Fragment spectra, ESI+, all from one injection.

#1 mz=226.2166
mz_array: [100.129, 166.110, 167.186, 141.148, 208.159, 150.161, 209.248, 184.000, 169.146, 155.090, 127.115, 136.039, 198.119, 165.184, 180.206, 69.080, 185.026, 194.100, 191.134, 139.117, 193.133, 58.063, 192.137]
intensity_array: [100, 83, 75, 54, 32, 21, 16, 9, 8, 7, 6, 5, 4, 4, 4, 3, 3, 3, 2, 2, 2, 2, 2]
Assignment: Composition C14H28NO+; not identified further. This scan alone may not settle the call. Much of the strong signal is not assigned to this ion. Retention 1440 s.

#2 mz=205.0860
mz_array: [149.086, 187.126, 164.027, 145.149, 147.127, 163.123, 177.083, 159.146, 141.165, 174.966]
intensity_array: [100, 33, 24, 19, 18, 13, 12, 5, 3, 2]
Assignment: Best ion formula, uncertain: C12H13O3+. This scan alone may not settle the call. Much of the strong signal is not assigned to this ion. Retention 1469 s.

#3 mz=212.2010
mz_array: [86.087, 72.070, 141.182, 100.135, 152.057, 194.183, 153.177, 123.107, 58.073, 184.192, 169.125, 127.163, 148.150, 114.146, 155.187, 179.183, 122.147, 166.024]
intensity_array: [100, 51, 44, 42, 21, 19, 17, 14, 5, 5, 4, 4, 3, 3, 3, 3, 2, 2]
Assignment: Best ion formula, uncertain: C13H26NO+. Much of the strong signal is not assigned to this ion. Retention 1470 s.

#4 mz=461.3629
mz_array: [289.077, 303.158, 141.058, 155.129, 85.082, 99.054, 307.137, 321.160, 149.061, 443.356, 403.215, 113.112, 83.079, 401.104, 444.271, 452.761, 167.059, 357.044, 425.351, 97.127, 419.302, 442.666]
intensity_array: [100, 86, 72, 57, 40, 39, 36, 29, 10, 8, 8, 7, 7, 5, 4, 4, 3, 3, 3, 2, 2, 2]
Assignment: Best ion formula, uncertain: C29H49O4+. This scan alone may not settle the call. Much of the strong signal is not assigned to this ion. Retention 1481 s.

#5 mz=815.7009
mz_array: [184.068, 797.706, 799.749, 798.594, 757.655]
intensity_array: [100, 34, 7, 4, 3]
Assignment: Best ion formula, uncertain: C47H96N2O6P+. This scan alone may not settle the call. Retention 1455 s.

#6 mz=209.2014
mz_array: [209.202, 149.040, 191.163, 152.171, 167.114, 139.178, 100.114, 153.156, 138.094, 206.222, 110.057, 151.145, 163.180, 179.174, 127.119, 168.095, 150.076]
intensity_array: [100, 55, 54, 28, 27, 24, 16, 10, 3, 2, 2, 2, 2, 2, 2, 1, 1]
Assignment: Composition C13H25N2+; not identified further. This scan alone may not settle the call. Retention 1493 s.

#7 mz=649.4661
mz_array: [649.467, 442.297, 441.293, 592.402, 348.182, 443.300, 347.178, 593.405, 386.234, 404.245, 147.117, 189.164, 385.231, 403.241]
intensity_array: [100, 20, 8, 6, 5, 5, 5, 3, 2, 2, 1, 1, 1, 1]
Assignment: Best ion formula, uncertain: C42H64O3P+. The selected precursor is its M+2 isotope peak. Retention 1472 s.

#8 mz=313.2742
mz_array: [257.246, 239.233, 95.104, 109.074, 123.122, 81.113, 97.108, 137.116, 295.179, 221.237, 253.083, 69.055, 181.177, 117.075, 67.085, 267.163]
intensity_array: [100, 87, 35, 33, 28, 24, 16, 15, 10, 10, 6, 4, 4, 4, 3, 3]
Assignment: Best ion formula, uncertain: C19H37O3+. Retention 1446 s.

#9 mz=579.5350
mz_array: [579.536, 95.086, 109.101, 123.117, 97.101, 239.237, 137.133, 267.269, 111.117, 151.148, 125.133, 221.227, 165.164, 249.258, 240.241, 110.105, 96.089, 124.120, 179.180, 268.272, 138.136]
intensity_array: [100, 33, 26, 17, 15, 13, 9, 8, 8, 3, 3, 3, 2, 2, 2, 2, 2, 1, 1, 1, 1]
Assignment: Best ion formula, uncertain: C37H71O4+. Retention 1441 s.
Annotated peaks: 579.536 precursor; 267.269 C18H35O+; 249.258 C18H33+; 239.237 C16H31O+; 221.227 C16H29+; 165.164 C12H21+; 151.148 C11H19+; 137.133 C10H17+; 125.133 C9H17+; 123.117 C9H15+; 111.117 C8H15+; 109.101 C8H13+; 97.101 C7H13+; 95.086 C7H11+

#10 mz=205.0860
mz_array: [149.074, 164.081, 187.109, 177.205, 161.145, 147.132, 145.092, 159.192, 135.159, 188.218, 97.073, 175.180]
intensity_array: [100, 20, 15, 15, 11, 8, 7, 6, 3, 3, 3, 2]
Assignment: Composition C12H13O3+; not identified further. This scan alone may not settle the call. Much of the strong signal is not assigned to this ion. Retention 1441 s.

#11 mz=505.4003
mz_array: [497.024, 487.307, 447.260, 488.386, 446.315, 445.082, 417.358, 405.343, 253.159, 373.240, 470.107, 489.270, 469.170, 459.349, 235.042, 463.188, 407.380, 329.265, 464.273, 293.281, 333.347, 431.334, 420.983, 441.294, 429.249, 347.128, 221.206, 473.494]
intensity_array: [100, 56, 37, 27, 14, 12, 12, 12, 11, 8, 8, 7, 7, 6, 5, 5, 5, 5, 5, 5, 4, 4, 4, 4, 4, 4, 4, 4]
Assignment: Best ion formula, uncertain: C30H53N2O4+. This scan alone may not settle the call. Retention 1465 s.

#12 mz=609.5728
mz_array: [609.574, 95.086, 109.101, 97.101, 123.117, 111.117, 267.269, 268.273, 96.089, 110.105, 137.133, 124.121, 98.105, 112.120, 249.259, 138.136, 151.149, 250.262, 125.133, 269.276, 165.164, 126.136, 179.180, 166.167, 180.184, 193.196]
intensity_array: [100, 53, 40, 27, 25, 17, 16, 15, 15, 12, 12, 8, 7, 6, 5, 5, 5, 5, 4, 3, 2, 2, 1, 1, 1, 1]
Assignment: Best ion formula, uncertain: C39H75O4+. The selected precursor is its M+2 isotope peak. (p = 0.69). Retention 1494 s.

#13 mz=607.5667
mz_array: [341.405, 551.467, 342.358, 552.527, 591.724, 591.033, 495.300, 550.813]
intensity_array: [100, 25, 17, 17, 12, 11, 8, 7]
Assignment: Composition C39H75O4+; not identified further. This scan alone may not settle the call. Much of the strong signal is not assigned to this ion. Retention 1492 s.

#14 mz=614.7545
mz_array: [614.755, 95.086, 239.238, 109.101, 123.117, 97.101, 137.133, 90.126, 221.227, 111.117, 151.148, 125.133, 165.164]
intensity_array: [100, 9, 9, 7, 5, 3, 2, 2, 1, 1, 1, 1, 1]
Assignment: Small ions: 165.164 C12H21+, 151.148 C11H19+, 137.133 C10H17+, 125.133 C9H17+, 123.117 C9H15+, 111.117 C8H15+, 109.101 C8H13+, 97.101 C7H13+, 95.086 C7H11+. Retention 1434 s.

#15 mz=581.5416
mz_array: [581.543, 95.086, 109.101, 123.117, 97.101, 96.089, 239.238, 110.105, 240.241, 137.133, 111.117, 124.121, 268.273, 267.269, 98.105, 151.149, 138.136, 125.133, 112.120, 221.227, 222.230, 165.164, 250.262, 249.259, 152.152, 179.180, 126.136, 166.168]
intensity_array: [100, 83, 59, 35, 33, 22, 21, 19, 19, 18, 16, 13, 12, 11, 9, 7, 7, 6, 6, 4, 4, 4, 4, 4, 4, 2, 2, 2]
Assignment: Small ions: 151.149 C11H19+, 137.133 C10H17+, 125.133 C9H17+, 123.117 C9H15+, 111.117 C8H15+, 109.101 C8H13+, 97.101 C7H13+, 95.086 C7H11+. Ranked ion formulas (unconfirmed): C39H69N2O+ (63% of fragment height). Retention 1442 s.

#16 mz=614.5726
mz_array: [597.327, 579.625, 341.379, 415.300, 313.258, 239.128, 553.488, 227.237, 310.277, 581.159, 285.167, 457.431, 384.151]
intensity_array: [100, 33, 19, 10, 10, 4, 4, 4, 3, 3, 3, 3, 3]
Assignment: Best ion formula, uncertain: C37H76NO5+. Retention 1445 s.

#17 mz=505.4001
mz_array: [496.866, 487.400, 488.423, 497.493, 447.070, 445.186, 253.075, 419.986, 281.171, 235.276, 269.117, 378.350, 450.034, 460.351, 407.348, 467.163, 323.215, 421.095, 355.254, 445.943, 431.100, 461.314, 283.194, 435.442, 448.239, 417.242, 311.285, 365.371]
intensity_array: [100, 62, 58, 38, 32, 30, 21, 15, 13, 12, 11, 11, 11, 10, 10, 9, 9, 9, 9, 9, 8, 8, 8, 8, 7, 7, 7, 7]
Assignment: Best ion formula, uncertain: C30H53N2O4+. This scan alone may not settle the call. Retention 1489 s.

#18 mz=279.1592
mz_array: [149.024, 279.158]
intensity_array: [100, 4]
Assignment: Ion C16H23O4+, likely [M+H]+ of C16H22O4; structure open. (p = 0.88). Retention 1462 s.
Annotated peaks: 279.158 precursor; 149.024 C8H5O3+
Chance of each structure for C16H22O4 [M+H]+: 26% Dibutyl phthalate, CCCCOC(=O)c1ccccc1C(=O)OCCCC; 7% Octyl hydrogen phthalate, CCCCCCCCOC(=O)c1ccccc1C(=O)O; 7% Diisobutyl phthalate, CC(C)COC(=O)c1ccccc1C(=O)OCC(C)C; 60% other

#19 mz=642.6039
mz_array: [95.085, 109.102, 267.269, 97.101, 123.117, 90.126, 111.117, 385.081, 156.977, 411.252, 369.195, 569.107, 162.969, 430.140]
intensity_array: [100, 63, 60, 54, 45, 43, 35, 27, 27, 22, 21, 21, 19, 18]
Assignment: Ion C39H80NO5+, likely [M+NH4]+ of C39H76O5; structure open. Likely class: Glycerolipids. (p = 0.97). Retention 1494 s.
Annotated peaks: 267.269 C18H35O+; 123.117 C9H15+; 111.117 C8H15+; 109.102 C8H13+; 97.101 C7H13+; 95.085 C7H11+

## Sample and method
Organism: Homo sapiens
Acquired on: LTQ Velos ETD
Material: cerebrospinal fluid
Clinical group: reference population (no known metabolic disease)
Method: lipidomics LC-MS/MS positive mode
Dataset: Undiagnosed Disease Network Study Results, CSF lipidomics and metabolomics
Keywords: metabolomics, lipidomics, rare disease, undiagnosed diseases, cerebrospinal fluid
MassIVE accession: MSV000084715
